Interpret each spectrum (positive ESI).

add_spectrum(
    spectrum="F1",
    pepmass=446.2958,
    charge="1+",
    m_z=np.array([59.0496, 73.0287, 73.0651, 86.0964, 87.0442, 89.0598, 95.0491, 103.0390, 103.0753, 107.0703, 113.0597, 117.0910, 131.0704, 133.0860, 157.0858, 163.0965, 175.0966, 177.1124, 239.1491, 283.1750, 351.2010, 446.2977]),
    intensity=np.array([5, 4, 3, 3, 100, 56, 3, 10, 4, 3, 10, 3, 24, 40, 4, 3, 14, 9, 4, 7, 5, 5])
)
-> Likely formula C19H40O10 ([M+NH4]+, ion C19H44NO10+). Likely class: Organooxygen compounds. RT = 153 s.
Candidates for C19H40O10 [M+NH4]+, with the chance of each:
0.30 nonaethylene glycol monomethyl ether, COCCOCCOCCOCCOCCOCCOCCOCCOCCO
0.03 CC(O)COCCOCCOCCOCCOCCOCCOCCOCCO
0.67 not listed
Fragment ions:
m/z 446.2977 precursor
m/z 351.2010 C16H31O8+ loss of C3H13NO2
m/z 283.1750 C12H27O7+
m/z 175.0966 C8H15O4+
m/z 131.0704 C6H11O3+
m/z 113.0597 C6H9O2+
m/z 103.0753 C5H11O2+
m/z 103.0390 C4H7O3+
m/z 89.0598 C4H9O2+
m/z 87.0442 C4H7O2+
m/z 59.0496 C3H7O+

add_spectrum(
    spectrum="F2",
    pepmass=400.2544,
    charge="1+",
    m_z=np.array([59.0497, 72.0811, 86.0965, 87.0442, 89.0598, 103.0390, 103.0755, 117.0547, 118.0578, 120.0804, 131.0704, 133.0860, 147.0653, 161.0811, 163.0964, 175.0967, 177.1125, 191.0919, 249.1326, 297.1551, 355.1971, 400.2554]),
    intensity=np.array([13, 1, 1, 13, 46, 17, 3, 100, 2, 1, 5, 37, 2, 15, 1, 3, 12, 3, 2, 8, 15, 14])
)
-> Likely formula C17H34O9 ([M+NH4]+, ion C17H38NO9+). Likely class: Carboxylic acids and derivatives. RT = 162 s.
Candidates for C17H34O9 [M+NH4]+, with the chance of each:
0.50 CCOCCOCCOCCOCCOCCOCCOCC(=O)OC
0.14 CCOC(=O)CCOCCOCCOCCOCCOCCOCCO
0.36 not listed
Fragment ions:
m/z 400.2554 precursor
m/z 355.1971 C15H31O9+ loss of C2H7N
m/z 297.1551 C12H25O8+
m/z 161.0811 C7H13O4+
m/z 131.0704 C6H11O3+
m/z 117.0547 C5H9O3+
m/z 103.0390 C4H7O3+
m/z 89.0598 C4H9O2+
m/z 87.0442 C4H7O2+
m/z 59.0497 C3H7O+

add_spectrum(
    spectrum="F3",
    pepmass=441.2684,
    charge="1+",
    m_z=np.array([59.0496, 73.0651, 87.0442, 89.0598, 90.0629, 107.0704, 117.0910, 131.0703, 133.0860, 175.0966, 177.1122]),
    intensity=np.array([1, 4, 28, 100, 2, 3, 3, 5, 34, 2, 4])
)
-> Composition C20H41O10+; not identified further. Likely class: Organooxygen compounds. RT = 165 s.
Candidates, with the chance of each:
0.20 decaethylene glycol, OCCOCCOCCOCCOCCOCCOCCOCCOCCOCCO as [M+H-H2O]+
0.10 CCOCCOCCOCCOCCOCCOCCOCCOCCC(=O)OC as [M+H]+
0.07 C=COCCOCCOCCOCCOCCOCCOCCOCCOCCO as [M+H]+ (in silico)
0.05 1,4,7,10,13,16,19,22,25,28-decaoxacyclotriacontane, C1COCCOCCOCCOCCOCCOCCOCCOCCOCCO1 as [M+H]+
0.58 not listed
Fragment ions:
m/z 131.0703 C6H11O3+
m/z 89.0598 C4H9O2+
m/z 87.0442 C4H7O2+
m/z 73.0651 C4H9O+

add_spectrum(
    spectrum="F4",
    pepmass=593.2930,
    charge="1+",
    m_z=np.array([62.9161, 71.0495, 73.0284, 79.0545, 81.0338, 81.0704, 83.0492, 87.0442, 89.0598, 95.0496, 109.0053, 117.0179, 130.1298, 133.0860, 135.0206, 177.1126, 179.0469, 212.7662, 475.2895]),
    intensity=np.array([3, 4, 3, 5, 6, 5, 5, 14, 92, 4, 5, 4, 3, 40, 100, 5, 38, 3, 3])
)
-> Candidate ion formulas, none certain: C29H46NaO11+, score 0.54. If right, neutral C29H46O11, [M+Na]+. If C29H46NaO11+: fragments: 179.0469 C11H8NaO+, 117.0179 C4H5O4+, 89.0598 C4H9O2+, 87.0442 C4H7O2+, 83.0492 C5H7O+, 81.0704 C6H9+, 81.0338 C5H5O+, 79.0545 C6H7+. RT = 163 s

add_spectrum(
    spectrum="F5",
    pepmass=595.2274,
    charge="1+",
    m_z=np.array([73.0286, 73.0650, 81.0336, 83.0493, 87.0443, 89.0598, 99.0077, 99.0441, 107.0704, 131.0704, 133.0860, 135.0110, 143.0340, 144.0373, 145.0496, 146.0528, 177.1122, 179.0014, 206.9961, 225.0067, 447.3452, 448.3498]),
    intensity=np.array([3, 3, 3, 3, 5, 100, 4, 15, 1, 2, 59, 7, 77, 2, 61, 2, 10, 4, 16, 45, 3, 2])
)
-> Likely formula C27H38O13 ([M+Na]+, ion C27H38NaO13+). What was isolated is the M+2 isotope of that ion. RT = 153 s

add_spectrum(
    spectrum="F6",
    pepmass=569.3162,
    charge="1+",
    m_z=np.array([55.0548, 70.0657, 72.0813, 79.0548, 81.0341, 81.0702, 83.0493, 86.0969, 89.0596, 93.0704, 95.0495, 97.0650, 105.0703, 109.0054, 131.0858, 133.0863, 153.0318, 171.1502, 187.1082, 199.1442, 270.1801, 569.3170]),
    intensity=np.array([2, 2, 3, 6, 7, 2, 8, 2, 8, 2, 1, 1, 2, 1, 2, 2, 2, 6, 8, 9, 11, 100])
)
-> Fragments with one fitting formula: 131.0858 C10H11+, 105.0703 C8H9+, 97.0650 C6H9O+, 95.0495 C6H7O+, 93.0704 C7H9+, 89.0596 C4H9O2+, 86.0969 C5H12N+, 83.0493 C5H7O+, 81.0702 C6H9+, 81.0341 C5H5O+, 79.0548 C6H7+, 72.0813 C4H10N+, 70.0657 C4H8N+, 55.0548 C4H7+. Commonly read as 89.0596 (polyethylene glycol unit), 86.0969 (leucine or isoleucine immonium), 70.0657 (proline immonium), though other structures fit. RT = 167 s

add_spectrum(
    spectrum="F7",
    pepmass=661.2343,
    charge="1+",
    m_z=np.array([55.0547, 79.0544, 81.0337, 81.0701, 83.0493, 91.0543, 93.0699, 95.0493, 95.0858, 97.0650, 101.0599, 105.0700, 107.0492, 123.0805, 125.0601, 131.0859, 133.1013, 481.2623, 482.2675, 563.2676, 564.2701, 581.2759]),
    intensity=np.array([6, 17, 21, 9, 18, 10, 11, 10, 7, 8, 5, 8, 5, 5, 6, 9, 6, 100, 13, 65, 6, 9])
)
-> Fragments with one fitting formula: 131.0859 C10H11+, 125.0601 C7H9O2+, 123.0805 C8H11O+, 107.0492 C7H7O+, 105.0700 C8H9+, 101.0599 C5H9O2+, 97.0650 C6H9O+, 95.0858 C7H11+, 95.0493 C6H7O+, 93.0699 C7H9+, 91.0543 C7H7+, 83.0493 C5H7O+, 81.0701 C6H9+, 81.0337 C5H5O+, 79.0544 C6H7+, 55.0547 C4H7+. RT = 160 s

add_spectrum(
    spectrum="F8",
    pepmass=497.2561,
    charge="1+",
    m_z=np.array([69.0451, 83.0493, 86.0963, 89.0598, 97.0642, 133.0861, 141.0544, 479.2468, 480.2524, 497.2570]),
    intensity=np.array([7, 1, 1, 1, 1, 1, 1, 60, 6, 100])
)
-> Tentatively OCCOCCOCCOCCOCCOOCCOCCOCCOCCOCCO or a related isomer (C20H42O12, [M+Na]+). Likely class: Organooxygen compounds. Another ion of the same compound would help confirm this. RT = 158 s.
Fragment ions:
m/z 497.2570 precursor
m/z 479.2468 C20H40NaO11+ loss of H2O

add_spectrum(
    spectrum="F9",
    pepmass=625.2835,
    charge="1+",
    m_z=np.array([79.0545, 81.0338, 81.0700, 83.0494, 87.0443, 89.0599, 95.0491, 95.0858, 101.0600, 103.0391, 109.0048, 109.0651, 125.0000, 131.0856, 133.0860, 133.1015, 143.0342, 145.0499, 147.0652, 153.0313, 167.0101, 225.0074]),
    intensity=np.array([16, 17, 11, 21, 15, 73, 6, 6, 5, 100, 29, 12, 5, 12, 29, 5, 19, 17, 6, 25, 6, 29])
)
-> Fragments with one fitting formula: 147.0652 C6H11O4+, 145.0499 C6H9O4+, 143.0342 C6H7O4+, 131.0856 C10H11+, 109.0651 C7H9O+, 103.0391 C4H7O3+, 101.0600 C5H9O2+, 95.0858 C7H11+, 95.0491 C6H7O+, 89.0599 C4H9O2+, 87.0443 C4H7O2+, 83.0494 C5H7O+, 81.0700 C6H9+, 81.0338 C5H5O+, 79.0545 C6H7+. Commonly read as 89.0599 (polyethylene glycol unit), though other structures fit. RT = 155 s

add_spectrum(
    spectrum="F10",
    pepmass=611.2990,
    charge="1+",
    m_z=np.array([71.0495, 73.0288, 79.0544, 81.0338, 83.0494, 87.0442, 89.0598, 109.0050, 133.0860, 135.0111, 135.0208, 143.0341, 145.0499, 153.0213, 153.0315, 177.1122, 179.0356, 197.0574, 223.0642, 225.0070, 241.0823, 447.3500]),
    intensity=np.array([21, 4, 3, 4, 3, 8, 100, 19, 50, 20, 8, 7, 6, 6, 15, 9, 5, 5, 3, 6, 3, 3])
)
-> Fragments with one fitting formula: 145.0499 C6H9O4+, 143.0341 C6H7O4+, 89.0598 C4H9O2+, 87.0442 C4H7O2+, 71.0495 C4H7O+. Commonly read as 89.0598 (polyethylene glycol unit), though other structures fit. RT = 154 s

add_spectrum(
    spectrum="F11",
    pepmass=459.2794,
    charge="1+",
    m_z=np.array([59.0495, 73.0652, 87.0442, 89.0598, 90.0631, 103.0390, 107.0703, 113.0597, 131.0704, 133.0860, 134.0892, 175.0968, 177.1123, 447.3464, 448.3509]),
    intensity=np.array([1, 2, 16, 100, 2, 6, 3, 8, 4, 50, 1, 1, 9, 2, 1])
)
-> Tentatively decaethylene glycol, OCCOCCOCCOCCOCCOCCOCCOCCOCCOCCO (C20H42O11, [M+H]+). Likely class: Organooxygen compounds. RT = 153 s.
Candidates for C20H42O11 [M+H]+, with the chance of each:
0.58 decaethylene glycol, OCCOCCOCCOCCOCCOCCOCCOCCOCCOCCO
0.42 not listed
Fragment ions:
m/z 113.0597 C6H9O2+
m/z 103.0390 C4H7O3+
m/z 89.0598 C4H9O2+
m/z 87.0442 C4H7O2+

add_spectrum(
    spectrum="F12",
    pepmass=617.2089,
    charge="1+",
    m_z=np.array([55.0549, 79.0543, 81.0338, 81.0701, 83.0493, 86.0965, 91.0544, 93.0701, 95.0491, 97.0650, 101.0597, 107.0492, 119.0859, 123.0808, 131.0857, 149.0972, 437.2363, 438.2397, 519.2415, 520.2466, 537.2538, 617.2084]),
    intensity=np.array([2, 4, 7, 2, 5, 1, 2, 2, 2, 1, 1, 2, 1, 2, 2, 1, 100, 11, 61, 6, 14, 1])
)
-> Mass differences fit SO3 to 537.2538. Fragments with one fitting formula: 83.0493 C5H7O+, 81.0338 C5H5O+. RT = 154 s

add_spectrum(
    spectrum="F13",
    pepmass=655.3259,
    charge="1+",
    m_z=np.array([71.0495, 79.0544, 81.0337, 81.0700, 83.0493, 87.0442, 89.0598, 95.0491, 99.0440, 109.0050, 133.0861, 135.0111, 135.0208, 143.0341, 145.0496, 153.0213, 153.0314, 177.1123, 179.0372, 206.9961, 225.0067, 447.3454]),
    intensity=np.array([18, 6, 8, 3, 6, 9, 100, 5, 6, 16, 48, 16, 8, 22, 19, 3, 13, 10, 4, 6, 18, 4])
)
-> Fragments with one fitting formula: 145.0496 C6H9O4+, 143.0341 C6H7O4+, 99.0440 C5H7O2+, 89.0598 C4H9O2+, 87.0442 C4H7O2+, 83.0493 C5H7O+, 81.0337 C5H5O+, 79.0544 C6H7+, 71.0495 C4H7O+. Commonly read as 89.0598 (polyethylene glycol unit), though other structures fit. RT = 159 s

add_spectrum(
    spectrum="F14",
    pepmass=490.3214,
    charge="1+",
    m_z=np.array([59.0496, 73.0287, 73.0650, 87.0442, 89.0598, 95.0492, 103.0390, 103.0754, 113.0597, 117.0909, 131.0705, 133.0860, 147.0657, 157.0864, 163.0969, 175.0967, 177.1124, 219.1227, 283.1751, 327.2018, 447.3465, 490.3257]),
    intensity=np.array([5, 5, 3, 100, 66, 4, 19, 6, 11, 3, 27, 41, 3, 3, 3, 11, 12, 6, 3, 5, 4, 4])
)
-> Tentatively COCCOCCOCCOCCOCCOCCOCCOCCOCCOCCO (C21H44O11, [M+NH4]+). Likely class: Organooxygen compounds. RT = 161 s.
Candidates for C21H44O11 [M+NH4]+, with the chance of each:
0.51 COCCOCCOCCOCCOCCOCCOCCOCCOCCOCCO
0.49 not listed
Fragment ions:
m/z 490.3257 precursor
m/z 327.2018 C14H31O8+
m/z 219.1227 C10H19O5+
m/z 175.0967 C8H15O4+
m/z 131.0705 C6H11O3+
m/z 113.0597 C6H9O2+
m/z 103.0754 C5H11O2+
m/z 103.0390 C4H7O3+
m/z 89.0598 C4H9O2+
m/z 87.0442 C4H7O2+
m/z 73.0287 C3H5O2+
m/z 59.0496 C3H7O+

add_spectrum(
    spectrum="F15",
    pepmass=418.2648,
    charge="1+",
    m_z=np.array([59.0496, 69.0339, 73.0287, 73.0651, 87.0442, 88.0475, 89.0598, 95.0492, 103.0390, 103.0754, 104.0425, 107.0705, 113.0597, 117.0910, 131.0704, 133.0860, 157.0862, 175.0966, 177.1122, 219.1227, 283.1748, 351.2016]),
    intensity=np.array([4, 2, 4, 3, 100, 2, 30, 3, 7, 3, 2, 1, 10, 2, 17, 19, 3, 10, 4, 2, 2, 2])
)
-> Tentatively COC(O)COCCOCCOCCOCCOCCOCCOCCO or a related isomer (C17H36O10, [M+NH4]+). RT = 153 s.
Candidates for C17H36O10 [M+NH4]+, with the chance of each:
0.17 COC(O)COCCOCCOCCOCCOCCOCCOCCO
0.83 not listed
Fragment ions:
m/z 175.0966 C8H15O4+
m/z 131.0704 C6H11O3+
m/z 113.0597 C6H9O2+
m/z 103.0390 C4H7O3+
m/z 89.0598 C4H9O2+
m/z 87.0442 C4H7O2+

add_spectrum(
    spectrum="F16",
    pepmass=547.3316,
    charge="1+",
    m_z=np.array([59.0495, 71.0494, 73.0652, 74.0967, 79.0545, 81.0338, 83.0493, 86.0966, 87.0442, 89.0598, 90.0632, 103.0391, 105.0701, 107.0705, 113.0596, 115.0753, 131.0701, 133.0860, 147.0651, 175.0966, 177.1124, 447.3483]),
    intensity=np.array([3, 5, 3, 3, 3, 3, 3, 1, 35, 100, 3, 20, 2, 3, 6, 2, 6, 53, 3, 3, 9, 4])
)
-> Likely dodecaethylene glycol, OCCOCCOCCOCCOCCOCCOCCOCCOCCOCCOCCOCCO or a close isomer (C24H50O13, [M+H]+). Likely class: Organooxygen compounds. RT = 167 s.
Candidates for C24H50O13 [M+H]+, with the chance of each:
0.41 dodecaethylene glycol, OCCOCCOCCOCCOCCOCCOCCOCCOCCOCCOCCOCCO
0.59 not listed
Fragment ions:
m/z 131.0701 C6H11O3+
m/z 113.0596 C6H9O2+
m/z 103.0391 C4H7O3+
m/z 89.0598 C4H9O2+
m/z 87.0442 C4H7O2+
m/z 71.0494 C4H7O+

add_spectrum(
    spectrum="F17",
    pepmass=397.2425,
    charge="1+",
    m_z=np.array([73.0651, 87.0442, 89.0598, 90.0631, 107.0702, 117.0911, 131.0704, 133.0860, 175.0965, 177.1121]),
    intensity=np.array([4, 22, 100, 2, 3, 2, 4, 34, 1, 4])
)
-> Ion formula probably C18H37O9+. RT = 157 s.
Candidates, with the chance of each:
0.29 Nonaethylene glycol, OCCOCCOCCOCCOCCOCCOCCOCCOCCO as [M+H-H2O]+
0.23 C=COCCOCCOCCOCCOCCOCCOCCOCCO as [M+H]+
0.11 1,4,7,10,13,16,19,22,25-nonaoxacycloheptacosane, C1COCCOCCOCCOCCOCCOCCOCCOCCO1 as [M+H]+
0.06 CCOCCOCCOCCOCCOCCOCCOCCC(=O)OC as [M+H]+
0.31 not listed
Fragment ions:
m/z 89.0598 C4H9O2+
m/z 87.0442 C4H7O2+
m/z 73.0651 C4H9O+

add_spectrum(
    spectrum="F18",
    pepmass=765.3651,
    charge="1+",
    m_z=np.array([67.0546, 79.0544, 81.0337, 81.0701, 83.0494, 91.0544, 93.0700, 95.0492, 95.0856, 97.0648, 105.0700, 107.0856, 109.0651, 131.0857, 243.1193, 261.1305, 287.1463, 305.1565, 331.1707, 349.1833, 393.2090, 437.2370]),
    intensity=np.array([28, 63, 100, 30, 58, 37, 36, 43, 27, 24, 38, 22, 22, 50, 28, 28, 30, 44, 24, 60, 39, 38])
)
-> Fragments with one fitting formula: 131.0857 C10H11+, 109.0651 C7H9O+, 107.0856 C8H11+, 105.0700 C8H9+, 97.0648 C6H9O+, 95.0856 C7H11+, 95.0492 C6H7O+, 93.0700 C7H9+, 91.0544 C7H7+, 83.0494 C5H7O+, 81.0701 C6H9+, 81.0337 C5H5O+, 79.0544 C6H7+, 67.0546 C5H7+. Commonly read as 91.0544 (benzyl or tropylium), though other structures fit. RT = 167 s

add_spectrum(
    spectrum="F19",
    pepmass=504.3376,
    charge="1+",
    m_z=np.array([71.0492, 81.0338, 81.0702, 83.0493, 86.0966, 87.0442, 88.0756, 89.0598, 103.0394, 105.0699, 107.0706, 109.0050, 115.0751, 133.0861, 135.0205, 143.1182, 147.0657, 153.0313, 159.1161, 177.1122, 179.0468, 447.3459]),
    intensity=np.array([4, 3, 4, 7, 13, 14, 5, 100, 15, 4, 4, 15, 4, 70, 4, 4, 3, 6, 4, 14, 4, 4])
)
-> Ion formula probably C22H50NO11+. Likely class: Organooxygen compounds. RT = 154 s.
Candidates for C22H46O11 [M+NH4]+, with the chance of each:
0.12 CCOCCOCCOCCOCCOCCOCCOCCOCCOCCOCCO
0.88 not listed
Fragment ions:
m/z 103.0394 C4H7O3+
m/z 89.0598 C4H9O2+
m/z 87.0442 C4H7O2+
m/z 83.0493 C5H7O+

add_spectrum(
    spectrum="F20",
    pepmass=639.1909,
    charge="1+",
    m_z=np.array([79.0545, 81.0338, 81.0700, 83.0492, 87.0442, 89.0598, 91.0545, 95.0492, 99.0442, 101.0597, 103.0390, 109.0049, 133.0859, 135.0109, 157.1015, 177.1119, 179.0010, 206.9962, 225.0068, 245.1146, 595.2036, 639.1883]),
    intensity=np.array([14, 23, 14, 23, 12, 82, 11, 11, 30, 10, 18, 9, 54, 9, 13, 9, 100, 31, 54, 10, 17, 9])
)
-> Mass differences fit CO2 to 595.2036. Fragments with one fitting formula: 157.1015 C12H13+, 103.0390 C4H7O3+, 101.0597 C5H9O2+, 99.0442 C5H7O2+, 95.0492 C6H7O+, 91.0545 C7H7+, 89.0598 C4H9O2+, 87.0442 C4H7O2+, 83.0492 C5H7O+, 81.0700 C6H9+, 81.0338 C5H5O+, 79.0545 C6H7+. Commonly read as 89.0598 (polyethylene glycol unit), though other structures fit. RT = 154 s

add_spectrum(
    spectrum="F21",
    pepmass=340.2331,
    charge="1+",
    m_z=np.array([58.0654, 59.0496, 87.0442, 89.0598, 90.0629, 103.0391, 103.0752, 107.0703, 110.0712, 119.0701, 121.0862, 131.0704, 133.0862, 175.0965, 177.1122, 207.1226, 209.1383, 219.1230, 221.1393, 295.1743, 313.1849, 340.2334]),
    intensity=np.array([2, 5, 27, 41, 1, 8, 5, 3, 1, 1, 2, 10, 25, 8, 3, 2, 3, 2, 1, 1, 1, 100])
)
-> Ion formula probably C15H34NO7+. Another ion of the same compound would help confirm this. RT = 153 s.
Fragment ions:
m/z 340.2334 precursor
m/z 209.1383 C9H21O5+
m/z 207.1226 C9H19O5+
m/z 175.0965 C8H15O4+
m/z 131.0704 C6H11O3+
m/z 121.0862 C5H13O3+
m/z 107.0703 C4H11O3+
m/z 103.0752 C5H11O2+
m/z 103.0391 C4H7O3+
m/z 89.0598 C4H9O2+
m/z 87.0442 C4H7O2+
m/z 59.0496 C3H7O+
m/z 58.0654 C3H8N+

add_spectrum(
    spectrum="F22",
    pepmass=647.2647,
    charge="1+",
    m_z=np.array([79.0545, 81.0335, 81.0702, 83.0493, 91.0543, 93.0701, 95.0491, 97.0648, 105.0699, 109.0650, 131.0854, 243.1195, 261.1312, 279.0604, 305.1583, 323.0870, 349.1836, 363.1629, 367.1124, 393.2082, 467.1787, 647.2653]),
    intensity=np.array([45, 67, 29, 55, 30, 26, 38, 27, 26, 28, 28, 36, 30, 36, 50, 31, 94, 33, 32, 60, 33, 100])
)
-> Fragments with one fitting formula: 131.0854 C10H11+, 109.0650 C7H9O+, 105.0699 C8H9+, 97.0648 C6H9O+, 95.0491 C6H7O+, 93.0701 C7H9+, 91.0543 C7H7+, 83.0493 C5H7O+, 81.0702 C6H9+, 81.0335 C5H5O+, 79.0545 C6H7+. Commonly read as 91.0543 (benzyl or tropylium), though other structures fit. RT = 154 s

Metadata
Sample origin: Homo sapiens
Instrument: Q Exactive
Study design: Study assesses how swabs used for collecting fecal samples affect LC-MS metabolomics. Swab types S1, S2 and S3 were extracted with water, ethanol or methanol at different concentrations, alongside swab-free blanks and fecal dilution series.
Sample: swab type: S1; extract: 50% methanol; method: C18 RP-UHPLC Q Exactive positive; material: feces
Project: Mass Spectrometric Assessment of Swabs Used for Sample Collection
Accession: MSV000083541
